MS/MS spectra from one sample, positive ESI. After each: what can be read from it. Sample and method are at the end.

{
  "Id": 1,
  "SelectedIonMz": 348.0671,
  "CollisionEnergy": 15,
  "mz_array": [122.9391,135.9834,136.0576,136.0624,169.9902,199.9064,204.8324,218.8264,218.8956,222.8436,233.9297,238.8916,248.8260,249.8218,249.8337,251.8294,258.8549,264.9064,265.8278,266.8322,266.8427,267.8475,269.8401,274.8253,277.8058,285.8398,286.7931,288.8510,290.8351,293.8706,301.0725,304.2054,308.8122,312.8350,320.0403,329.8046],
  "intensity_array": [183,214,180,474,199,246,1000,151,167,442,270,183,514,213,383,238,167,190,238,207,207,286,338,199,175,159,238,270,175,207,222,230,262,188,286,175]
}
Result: Best ion formula, uncertain: C10H15N5O7P+. A better scan would help confirm this. Some main peaks are unassigned, so the spectrum may be mixed. The spectrum may be mixed. It comes off at 0.4 min.

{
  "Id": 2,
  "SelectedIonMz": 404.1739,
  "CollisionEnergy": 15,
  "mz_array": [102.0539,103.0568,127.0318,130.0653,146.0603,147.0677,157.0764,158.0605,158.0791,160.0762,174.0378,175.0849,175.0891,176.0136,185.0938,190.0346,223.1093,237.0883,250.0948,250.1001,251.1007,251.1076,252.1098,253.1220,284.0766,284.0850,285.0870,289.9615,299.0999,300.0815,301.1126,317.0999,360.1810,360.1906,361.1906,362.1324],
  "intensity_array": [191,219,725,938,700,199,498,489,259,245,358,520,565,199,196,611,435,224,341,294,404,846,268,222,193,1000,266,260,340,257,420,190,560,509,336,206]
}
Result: Fragments with one fitting formula: 157.0764 C10H9N2+, 130.0653 C9H8N+. Commonly read as 130.0653 (indole methylene), though other structures fit. Formula: undetermined. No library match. It comes off at 1.3 min.

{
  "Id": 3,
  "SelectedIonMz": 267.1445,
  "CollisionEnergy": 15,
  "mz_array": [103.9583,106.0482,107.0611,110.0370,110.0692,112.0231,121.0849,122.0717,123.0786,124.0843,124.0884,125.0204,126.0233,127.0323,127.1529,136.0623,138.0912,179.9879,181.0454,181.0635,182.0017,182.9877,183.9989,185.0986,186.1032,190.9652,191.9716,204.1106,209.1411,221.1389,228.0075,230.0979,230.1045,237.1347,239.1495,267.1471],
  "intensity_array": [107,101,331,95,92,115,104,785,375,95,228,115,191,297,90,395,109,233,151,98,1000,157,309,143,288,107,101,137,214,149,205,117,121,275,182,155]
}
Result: Mass differences fit CH2O to 237.1347. Fragments with one fitting formula: 107.0611 C6H7N2+. Formula: undetermined. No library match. It comes off at 1.3 min.

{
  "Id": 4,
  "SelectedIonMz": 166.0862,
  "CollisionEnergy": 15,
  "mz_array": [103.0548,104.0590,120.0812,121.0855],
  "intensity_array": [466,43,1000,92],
  "assignment": ["C8H7+","","C8H10N+",""]
}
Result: Likely Phenylalanine, NC(Cc1ccccc1)C(=O)O or a close isomer (C9H11NO2, [M+H]+). Class: Carboxylic acids and derivatives. It comes off at 1.3 min.
Possible structures for C9H11NO2 [M+H]+ (probability): Phenylalanine, NC(Cc1ccccc1)C(=O)O (46%) | not listed (54%)

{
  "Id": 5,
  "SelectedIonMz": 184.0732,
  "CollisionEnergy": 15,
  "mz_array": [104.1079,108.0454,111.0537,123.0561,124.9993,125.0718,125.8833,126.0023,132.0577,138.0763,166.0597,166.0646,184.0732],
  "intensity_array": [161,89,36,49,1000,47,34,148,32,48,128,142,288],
  "assignment": ["C5H14NO+","","","","C2H6O4P+","","","","","","","","C5H15NO4P+ precursor"]
}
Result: Best ion formula, uncertain: C5H15NO4P+. A better scan would help confirm this. It comes off at 0.8 min.

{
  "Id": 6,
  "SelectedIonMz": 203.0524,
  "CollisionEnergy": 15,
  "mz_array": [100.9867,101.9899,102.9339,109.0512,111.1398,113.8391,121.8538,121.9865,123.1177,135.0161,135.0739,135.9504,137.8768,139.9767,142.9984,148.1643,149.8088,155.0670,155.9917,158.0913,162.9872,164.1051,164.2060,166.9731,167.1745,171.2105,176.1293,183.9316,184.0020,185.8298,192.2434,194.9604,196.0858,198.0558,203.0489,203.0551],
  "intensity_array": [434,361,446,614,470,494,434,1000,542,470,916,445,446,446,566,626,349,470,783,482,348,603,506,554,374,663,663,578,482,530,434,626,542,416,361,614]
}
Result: Best ion formula, uncertain: C6H12NaO6+. Possibly formed in the source. Some main peaks are unassigned, so the spectrum may be mixed. It comes off at 0.7 min.

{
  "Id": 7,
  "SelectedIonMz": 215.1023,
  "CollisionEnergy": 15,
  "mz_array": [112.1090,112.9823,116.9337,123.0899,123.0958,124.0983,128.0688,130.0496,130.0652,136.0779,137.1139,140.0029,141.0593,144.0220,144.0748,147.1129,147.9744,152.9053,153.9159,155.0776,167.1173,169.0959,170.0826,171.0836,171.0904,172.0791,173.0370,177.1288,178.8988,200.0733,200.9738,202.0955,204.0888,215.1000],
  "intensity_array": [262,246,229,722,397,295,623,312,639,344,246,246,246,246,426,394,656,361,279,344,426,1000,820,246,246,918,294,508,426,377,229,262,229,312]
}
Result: Mass differences fit CH3NO to 170.0826. Fragments with one fitting formula: 130.0496 C5H8NO3+. Formula: undetermined. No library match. It comes off at 1.5 min.

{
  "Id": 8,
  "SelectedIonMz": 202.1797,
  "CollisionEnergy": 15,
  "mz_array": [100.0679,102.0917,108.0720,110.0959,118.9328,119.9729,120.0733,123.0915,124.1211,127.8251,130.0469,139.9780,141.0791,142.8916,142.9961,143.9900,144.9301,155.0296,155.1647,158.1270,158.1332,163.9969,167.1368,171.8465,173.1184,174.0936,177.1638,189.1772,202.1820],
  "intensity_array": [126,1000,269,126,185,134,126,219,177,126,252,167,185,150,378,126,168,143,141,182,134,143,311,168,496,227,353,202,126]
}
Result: Best ion formula, uncertain: C11H24NO2+. Some main peaks are unassigned, so the spectrum may be mixed. It comes off at 1.5 min.

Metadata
Instrument: Waters SYNAPT G2-S
